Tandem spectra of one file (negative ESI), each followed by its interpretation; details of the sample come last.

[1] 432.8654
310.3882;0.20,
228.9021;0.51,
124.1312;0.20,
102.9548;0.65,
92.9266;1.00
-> Reads as inorganic or metal-containing ion. (p = 0.65). RT 16.9 min. CE 25.

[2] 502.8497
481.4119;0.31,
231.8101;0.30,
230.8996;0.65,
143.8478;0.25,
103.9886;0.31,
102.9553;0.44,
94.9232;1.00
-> Reads as inorganic or metal-containing ion. (p = 0.80). RT 16.9 min. CE 25.

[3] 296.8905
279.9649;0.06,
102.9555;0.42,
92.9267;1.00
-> Reads as salt cluster ion (C3H3O6Cl2Na4-). A better scan would help confirm this. (p = 0.93). RT 16.9 min. CE 25.

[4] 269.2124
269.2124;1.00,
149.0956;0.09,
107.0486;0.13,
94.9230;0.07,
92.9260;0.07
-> Best ion formula, uncertain: C16H29O3-. A better scan would help confirm this. RT 16.9 min. CE 25.

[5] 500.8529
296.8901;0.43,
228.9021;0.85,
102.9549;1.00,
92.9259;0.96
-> Reads as inorganic or metal-containing ion. (p = 0.80). RT 16.9 min. CE 25.

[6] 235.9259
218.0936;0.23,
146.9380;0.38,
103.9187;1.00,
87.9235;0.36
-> Reads as inorganic or metal-containing ion. (p = 0.65). RT 16.9 min. CE 25.

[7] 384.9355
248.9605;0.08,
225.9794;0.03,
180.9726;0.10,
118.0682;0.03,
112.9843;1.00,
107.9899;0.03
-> Reads as salt cluster ion (C6O6F9Na2-). (p = 0.96). RT 16.9 min. CE 25.

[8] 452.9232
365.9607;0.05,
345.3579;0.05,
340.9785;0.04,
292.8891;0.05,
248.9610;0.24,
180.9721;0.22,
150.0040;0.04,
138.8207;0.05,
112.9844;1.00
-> Reads as inorganic or metal-containing ion. (p = 0.80). RT 16.9 min. CE 25.

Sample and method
Organism: Homo sapiens
Mass spectrometer: Thermo Q Exactive Orbitrap
Genotype: STBD1 knockdown (shSTBD1)
Medium: DMEM with 10% fetal bovine serum
Extract: methanol-chloroform lipid extraction
Strain: RCC4
Material: renal cancer cells
Method: negative ion mode
Study: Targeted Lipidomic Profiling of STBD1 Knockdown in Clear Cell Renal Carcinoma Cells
